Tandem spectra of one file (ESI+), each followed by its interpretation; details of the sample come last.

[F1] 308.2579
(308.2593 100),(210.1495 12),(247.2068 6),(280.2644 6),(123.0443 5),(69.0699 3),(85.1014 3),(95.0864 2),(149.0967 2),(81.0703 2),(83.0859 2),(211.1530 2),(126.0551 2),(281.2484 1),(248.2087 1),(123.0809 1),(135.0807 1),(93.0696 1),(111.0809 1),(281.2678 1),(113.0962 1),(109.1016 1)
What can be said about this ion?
Ion C19H34NO2+, likely [M+H]+ of C19H33NO2; structure open. Retention time: 1685 s.
Peak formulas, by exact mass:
- 308.2593: precursor
- 281.2484: C18H33O2+ (loss of HCN)
- 280.2644: C18H34NO+ (loss of CO)
- 247.2068: C17H27O+ (loss of C2H7NO)
- 210.1495: C12H20NO2+ (loss of C7H14)
- 149.0967: C10H13O+ (loss of C9H21NO)
- 135.0807: C9H11O+ (loss of C10H23NO)
- 126.0551: C6H8NO2+ (loss of C13H26)
- 123.0809: C8H11O+ (loss of C11H23NO)
- 123.0443: C7H7O2+ (loss of C12H27N)
- 113.0962: C7H13O+ (loss of C12H21NO)
- 111.0809: C7H11O+ (loss of C12H23NO)
- 109.1016: C8H13+ (loss of C11H21NO2)
- 95.0864: C7H11+
- 93.0696: C7H9+
- 85.1014: C6H13+
- 83.0859: C6H11+
- 81.0703: C6H9+
- 69.0699: C5H9+

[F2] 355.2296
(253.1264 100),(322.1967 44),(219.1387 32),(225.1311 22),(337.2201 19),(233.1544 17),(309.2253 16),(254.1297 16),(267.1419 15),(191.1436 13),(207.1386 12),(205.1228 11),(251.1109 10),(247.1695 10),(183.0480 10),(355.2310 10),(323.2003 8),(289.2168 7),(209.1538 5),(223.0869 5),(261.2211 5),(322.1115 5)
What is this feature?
Tentative composition C20H35O3S+. Retention time: 1696 s.
Peak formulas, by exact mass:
- 355.2310: precursor
- 337.2201: C20H33O2S+ (loss of H2O)
- 322.1967: C19H30O2S+•
- 309.2253: C19H33OS+ (loss of CH2O2)
- 289.2168: C19H29O2+ (loss of CH6OS)
- 267.1419: C15H23O2S+ (loss of C5H12O)
- 261.2211: C18H29O+ (loss of C2H6O2S)
- 253.1264: C14H21O2S+ (loss of C6H14O)
- 247.1695: C16H23O2+ (loss of C4H12OS)
- 233.1544: C15H21O2+ (loss of C5H14OS)
- 225.1311: C13H21OS+ (loss of C7H14O2)
- 219.1387: C14H19O2+ (loss of C6H16OS)
- 209.1538: C13H21O2+ (loss of C7H14OS)
- 207.1386: C13H19O2+ (loss of C7H16OS)
- 205.1228: C13H17O2+ (loss of C7H18OS)
- 191.1436: C13H19O+ (loss of C7H16O2S)
- 183.0480: C9H11O2S+ (loss of C11H24O)

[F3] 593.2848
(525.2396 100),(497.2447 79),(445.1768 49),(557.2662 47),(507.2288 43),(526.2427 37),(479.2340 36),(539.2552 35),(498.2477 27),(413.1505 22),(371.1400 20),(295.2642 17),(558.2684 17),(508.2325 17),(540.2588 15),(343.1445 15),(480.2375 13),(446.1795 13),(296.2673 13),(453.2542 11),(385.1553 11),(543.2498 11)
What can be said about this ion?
Tentative composition C33H41N2O8+. Retention time: 1698 s.
Peak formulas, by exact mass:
- 557.2662: C33H37N2O6+ (loss of 2 H2O)
- 543.2498: C32H35N2O6+ (loss of CH6O2)
- 539.2552: C33H35N2O5+ (loss of 3 H2O)
- 525.2396: C32H33N2O5+ (loss of CH8O3)
- 507.2288: C32H31N2O4+ (loss of CH10O4)
- 497.2447: C31H33N2O4+ (loss of C2H8O4)
- 479.2340: C31H31N2O3+ (loss of C2H10O5)
- 453.2542: C30H33N2O2+ (loss of C3H8O6)
- 445.1768: C26H25N2O5+ (loss of C7H16O3)
- 385.1553: C24H21N2O3+
- 371.1400: C23H19N2O3+
- 343.1445: C22H19N2O2+

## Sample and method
Sample origin: Pseudomonas aurantiaca
MS platform: maXis
Study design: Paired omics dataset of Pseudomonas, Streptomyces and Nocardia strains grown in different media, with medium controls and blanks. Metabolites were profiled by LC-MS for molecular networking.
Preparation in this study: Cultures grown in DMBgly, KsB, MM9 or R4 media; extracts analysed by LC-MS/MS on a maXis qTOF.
Medium: KsB
Strain: PB-St2
Dataset: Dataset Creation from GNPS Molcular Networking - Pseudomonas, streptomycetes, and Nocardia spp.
